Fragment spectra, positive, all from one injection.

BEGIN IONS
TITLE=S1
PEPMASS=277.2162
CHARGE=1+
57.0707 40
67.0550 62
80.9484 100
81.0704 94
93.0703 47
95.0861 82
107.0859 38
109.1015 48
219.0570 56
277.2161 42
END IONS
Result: The ion is C18H29O2+. (p = 1.00). RT = 291 s.
Assigned peaks: 277.2161 precursor; 109.1015 C8H13+; 107.0859 C8H11+; 95.0861 C7H11+; 93.0703 C7H9+; 81.0704 C6H9+; 67.0550 C5H7+; 57.0707 C4H9+

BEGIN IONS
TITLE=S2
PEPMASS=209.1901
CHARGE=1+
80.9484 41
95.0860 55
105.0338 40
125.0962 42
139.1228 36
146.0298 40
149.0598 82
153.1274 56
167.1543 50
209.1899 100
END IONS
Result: The ion is C14H25O+. (p = 1.00). RT = 279 s.
Assigned peaks: 209.1899 precursor; 153.1274 C10H17O+; 125.0962 C8H13O+; 95.0860 C7H11+
Structure candidates for C14H26O2 [M+H-H2O]+, most likely first: 0.30 2,4,7,9-Tetramethyl-5-decyne-4,7-diol, CC(C)CC(C)(O)C#CC(C)(O)CC(C)C; 0.70 something else

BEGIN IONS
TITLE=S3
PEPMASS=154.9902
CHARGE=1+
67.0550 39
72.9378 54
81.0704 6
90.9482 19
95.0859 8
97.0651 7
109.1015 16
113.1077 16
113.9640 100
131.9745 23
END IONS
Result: Reads as iron adduct ion (FeC4H7N2O+). (p = 0.94). RT = 298 s

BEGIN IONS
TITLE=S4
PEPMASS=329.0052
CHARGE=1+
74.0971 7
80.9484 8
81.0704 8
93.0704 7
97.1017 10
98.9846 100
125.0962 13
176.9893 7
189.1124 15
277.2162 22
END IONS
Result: By mass alone: 125.0962 C8H13O+, 97.1017 C7H13+, 93.0704 C7H9+, 81.0704 C6H9+, 74.0971 C4H12N+. Formula: undetermined. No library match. RT = 277 s

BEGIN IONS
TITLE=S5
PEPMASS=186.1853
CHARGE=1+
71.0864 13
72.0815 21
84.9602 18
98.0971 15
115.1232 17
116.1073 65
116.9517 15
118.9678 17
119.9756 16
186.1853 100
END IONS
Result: C11H24NO+; most likely C11H23NO as [M+H]+. No structure assigned. (p = 0.79). RT = 291 s.
Assigned peaks: 186.1853 precursor; 116.1073 C6H14NO+; 98.0971 C6H12N+; 72.0815 C4H10N+; 71.0864 C5H11+

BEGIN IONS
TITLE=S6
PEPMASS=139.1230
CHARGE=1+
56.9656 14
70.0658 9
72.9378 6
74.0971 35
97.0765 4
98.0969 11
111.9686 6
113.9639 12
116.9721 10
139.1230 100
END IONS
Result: Best ion formula, uncertain: C8H15N2+. The call may need more than this one scan. (p = 0.73). RT = 285 s.
Assigned peaks: 139.1230 precursor; 98.0969 C6H12N+; 97.0765 C5H9N2+; 74.0971 C4H12N+; 70.0658 C4H8N+

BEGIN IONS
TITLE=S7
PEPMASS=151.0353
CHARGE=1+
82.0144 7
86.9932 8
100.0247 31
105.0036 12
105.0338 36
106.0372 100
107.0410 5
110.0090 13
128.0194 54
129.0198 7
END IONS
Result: Reads as magnesium adduct ion (MgC5H7N2O2+). (p = 0.60). RT = 301 s

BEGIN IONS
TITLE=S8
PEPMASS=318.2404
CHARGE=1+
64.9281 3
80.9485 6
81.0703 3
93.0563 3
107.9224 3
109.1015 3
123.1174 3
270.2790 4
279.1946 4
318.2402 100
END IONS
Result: The ion is C18H33NNaO2+. This ion alone may not settle the call. RT = 296 s

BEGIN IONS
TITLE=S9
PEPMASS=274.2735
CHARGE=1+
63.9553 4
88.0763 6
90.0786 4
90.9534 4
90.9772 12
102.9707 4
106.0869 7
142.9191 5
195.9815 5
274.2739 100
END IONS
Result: The ion is C16H36NO2+. This scan alone may not settle the call. RT = 276 s

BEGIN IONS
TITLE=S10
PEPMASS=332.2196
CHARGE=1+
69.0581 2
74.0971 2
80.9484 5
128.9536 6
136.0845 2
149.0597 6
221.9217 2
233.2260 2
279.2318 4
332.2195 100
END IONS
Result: Best ion formula, uncertain: C18H31NNaO3+. This scan alone may not settle the call. RT = 296 s

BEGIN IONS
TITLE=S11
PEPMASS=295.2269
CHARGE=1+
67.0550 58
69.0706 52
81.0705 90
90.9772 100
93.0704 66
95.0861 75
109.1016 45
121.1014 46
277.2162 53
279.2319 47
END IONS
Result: C18H31O3+; most likely C18H30O3 as [M+H]+. No structure assigned. (p = 0.83). RT = 290 s.
Assigned peaks: 277.2162 C18H29O2+; 121.1014 C9H13+; 109.1016 C8H13+; 95.0861 C7H11+; 93.0704 C7H9+; 81.0705 C6H9+; 69.0706 C5H9+; 67.0550 C5H7+

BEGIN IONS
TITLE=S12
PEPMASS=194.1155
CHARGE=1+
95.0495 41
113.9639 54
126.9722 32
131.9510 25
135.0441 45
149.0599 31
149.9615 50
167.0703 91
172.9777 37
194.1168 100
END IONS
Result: Reads as inorganic or metal-containing ion. This scan alone may not settle the call. (p = 0.78). RT = 295 s

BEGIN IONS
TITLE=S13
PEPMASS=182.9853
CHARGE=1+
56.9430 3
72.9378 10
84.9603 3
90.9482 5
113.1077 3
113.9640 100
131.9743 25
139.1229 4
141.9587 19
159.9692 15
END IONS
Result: Reads as inorganic or metal-containing ion. (p = 0.80). RT = 291 s

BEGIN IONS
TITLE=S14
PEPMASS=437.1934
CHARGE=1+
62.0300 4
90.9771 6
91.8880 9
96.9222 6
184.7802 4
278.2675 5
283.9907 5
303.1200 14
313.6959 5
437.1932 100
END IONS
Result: C24H30NaO6+; most likely C24H30O6 as [M+Na]+. No structure assigned. RT = 299 s

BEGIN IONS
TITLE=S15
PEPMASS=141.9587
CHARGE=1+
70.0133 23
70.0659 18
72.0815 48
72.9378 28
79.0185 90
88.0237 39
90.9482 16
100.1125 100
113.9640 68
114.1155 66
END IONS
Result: Reads as iron adduct ion (FeC3H4NO2+). This scan alone may not settle the call. (p = 0.95). RT = 293 s

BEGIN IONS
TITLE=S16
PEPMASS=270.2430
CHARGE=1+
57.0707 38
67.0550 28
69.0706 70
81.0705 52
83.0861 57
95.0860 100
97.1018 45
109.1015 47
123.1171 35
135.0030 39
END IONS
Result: C16H32NO2+; most likely C16H28O2 as [M+NH4]+. No structure assigned. (p = 0.82). RT = 295 s.
Assigned peaks: 123.1171 C9H15+; 109.1015 C8H13+; 97.1018 C7H13+; 95.0860 C7H11+; 83.0861 C6H11+; 81.0705 C6H9+; 69.0706 C5H9+; 67.0550 C5H7+; 57.0707 C4H9+

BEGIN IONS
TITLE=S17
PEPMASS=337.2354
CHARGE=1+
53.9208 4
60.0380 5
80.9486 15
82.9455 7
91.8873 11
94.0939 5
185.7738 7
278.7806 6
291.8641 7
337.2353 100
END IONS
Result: The ion is C18H34NaO4+. This ion alone may not settle the call. RT = 288 s

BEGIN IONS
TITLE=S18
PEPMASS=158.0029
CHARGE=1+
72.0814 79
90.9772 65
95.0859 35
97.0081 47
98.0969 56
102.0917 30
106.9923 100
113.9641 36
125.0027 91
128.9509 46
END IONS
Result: Formula: undetermined. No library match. RT = 290 s

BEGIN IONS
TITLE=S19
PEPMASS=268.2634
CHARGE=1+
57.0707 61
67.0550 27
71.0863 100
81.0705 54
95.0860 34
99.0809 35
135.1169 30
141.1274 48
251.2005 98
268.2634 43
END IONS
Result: Best ion formula, uncertain: C17H34NO+. (p = 0.85). RT = 281 s.
Assigned peaks: 268.2634 precursor; 141.1274 C9H17O+; 135.1169 C10H15+; 99.0809 C6H11O+; 95.0860 C7H11+; 81.0705 C6H9+; 71.0863 C5H11+; 67.0550 C5H7+; 57.0707 C4H9+

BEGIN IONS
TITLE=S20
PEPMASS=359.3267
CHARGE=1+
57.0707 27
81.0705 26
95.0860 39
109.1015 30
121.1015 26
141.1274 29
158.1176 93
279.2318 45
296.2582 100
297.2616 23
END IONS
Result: Best ion formula, uncertain: C20H43N2O3+. (p = 0.67). RT = 285 s.
Assigned peaks: 296.2582 C18H34NO2+; 158.1176 C8H16NO2+; 141.1274 C9H17O+; 121.1015 C9H13+; 109.1015 C8H13+; 95.0860 C7H11+; 81.0705 C6H9+; 57.0707 C4H9+

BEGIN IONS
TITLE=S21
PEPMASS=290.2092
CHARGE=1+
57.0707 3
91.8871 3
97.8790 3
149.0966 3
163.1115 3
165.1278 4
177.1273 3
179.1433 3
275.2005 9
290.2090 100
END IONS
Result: Best ion formula, uncertain: C16H29NNaO2+. This scan alone may not settle the call. RT = 282 s

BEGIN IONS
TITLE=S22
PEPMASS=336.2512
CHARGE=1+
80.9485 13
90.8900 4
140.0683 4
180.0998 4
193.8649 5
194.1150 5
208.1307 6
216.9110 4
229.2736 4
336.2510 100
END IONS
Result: Best ion formula, uncertain: C18H35NNaO3+. RT = 290 s

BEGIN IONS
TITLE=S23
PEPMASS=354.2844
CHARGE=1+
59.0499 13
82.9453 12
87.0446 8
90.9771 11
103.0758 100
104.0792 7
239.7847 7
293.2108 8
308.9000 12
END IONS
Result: C17H40NO6+; most likely C17H36O6 as [M+NH4]+. No structure assigned. Class: Organooxygen compounds. (p = 0.85). RT = 298 s.
Assigned peaks: 103.0758 C5H11O2+; 87.0446 C4H7O2+; 59.0499 C3H7O+
Structure candidates for C17H36O6 [M+NH4]+, most likely first: 0.15 CCCCCCOCCOCCOCCOCCOCCOC; 0.85 something else

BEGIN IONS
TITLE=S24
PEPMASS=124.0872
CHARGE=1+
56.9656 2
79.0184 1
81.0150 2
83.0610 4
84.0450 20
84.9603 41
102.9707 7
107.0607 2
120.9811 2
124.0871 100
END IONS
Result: Best ion formula, uncertain: C6H10N3+. The call may need more than this one scan. RT = 285 s

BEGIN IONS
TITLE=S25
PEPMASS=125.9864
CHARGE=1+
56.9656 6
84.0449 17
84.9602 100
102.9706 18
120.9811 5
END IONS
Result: Reads as calcium adduct ion (CaC3H4NO2+). (p = 0.65). RT = 275 s

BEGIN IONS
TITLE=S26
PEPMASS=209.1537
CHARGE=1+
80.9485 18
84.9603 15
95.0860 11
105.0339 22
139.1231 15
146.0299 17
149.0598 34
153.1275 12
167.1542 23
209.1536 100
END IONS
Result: Best ion formula, uncertain: C13H21O2+. RT = 278 s

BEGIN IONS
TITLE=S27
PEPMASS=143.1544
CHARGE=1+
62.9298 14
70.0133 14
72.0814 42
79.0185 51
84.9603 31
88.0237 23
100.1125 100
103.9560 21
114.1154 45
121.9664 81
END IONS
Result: C8H19N2+; most likely C8H18N2 as [M+H]+. No structure assigned. Much of the strong signal is not assigned to this ion. RT = 286 s

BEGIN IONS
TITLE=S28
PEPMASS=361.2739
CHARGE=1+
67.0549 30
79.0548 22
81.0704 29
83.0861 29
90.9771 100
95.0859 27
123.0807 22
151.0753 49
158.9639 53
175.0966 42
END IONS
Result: The ion is C23H37O3+. (p = 0.91). RT = 300 s.
Assigned peaks: 151.0753 C9H11O2+; 123.0807 C8H11O+; 95.0859 C7H11+; 83.0861 C6H11+; 81.0704 C6H9+; 79.0548 C6H7+; 67.0549 C5H7+

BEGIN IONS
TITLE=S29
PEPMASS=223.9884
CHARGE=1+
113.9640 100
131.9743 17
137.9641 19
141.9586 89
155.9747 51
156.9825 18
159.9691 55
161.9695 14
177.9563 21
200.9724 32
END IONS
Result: Reads as inorganic or metal-containing ion. (p = 0.80). RT = 277 s

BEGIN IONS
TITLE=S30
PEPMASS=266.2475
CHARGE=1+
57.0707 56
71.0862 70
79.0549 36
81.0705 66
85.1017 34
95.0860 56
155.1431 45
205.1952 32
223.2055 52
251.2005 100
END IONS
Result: The ion is C17H32NO+. This scan alone may not settle the call. (p = 0.94). RT = 294 s.
Assigned peaks: 223.2055 C15H27O+; 205.1952 C15H25+; 155.1431 C10H19O+; 95.0860 C7H11+; 85.1017 C6H13+; 81.0705 C6H9+; 79.0549 C6H7+; 71.0862 C5H11+; 57.0707 C4H9+

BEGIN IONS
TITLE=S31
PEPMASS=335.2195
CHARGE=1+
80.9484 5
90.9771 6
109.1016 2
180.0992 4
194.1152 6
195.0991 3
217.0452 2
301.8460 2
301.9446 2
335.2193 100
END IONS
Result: The ion is C18H32NaO4+. This scan alone may not settle the call. RT = 290 s

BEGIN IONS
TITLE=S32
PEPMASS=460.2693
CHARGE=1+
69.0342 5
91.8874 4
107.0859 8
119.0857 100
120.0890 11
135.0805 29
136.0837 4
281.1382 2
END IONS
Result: Ranked ion formulas (unconfirmed): C26H38NO6+ (score 0.82, explains 64%). Assuming C26H38NO6+: peaks explained: 135.0805 C9H11O+, 119.0857 C9H11+, 107.0859 C8H11+, 69.0342 C4H5O+. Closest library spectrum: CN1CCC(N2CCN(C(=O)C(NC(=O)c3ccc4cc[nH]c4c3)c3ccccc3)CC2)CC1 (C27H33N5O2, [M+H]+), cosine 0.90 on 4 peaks; too weak to name it. RT = 298 s

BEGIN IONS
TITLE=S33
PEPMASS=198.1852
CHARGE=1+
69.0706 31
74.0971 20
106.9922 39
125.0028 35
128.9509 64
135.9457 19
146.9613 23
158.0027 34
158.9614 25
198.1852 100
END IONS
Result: Reads as inorganic or metal-containing ion. This scan alone may not settle the call. (p = 0.78). RT = 287 s

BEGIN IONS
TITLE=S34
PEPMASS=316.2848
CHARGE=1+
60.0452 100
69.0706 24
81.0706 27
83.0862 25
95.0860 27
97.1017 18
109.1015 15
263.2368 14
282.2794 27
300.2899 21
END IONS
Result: C18H38NO3+; most likely C18H37NO3 as [M+H]+. No structure assigned. (p = 0.81). RT = 282 s.
Assigned peaks: 263.2368 C18H31O+; 109.1015 C8H13+; 97.1017 C7H13+; 95.0860 C7H11+; 83.0862 C6H11+; 81.0706 C6H9+; 69.0706 C5H9+; 60.0452 C2H6NO+

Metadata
Organism: Homo sapiens
MS platform: Q Exactive
Study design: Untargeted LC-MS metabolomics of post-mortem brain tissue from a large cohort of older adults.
Material: brain tissue
Dataset: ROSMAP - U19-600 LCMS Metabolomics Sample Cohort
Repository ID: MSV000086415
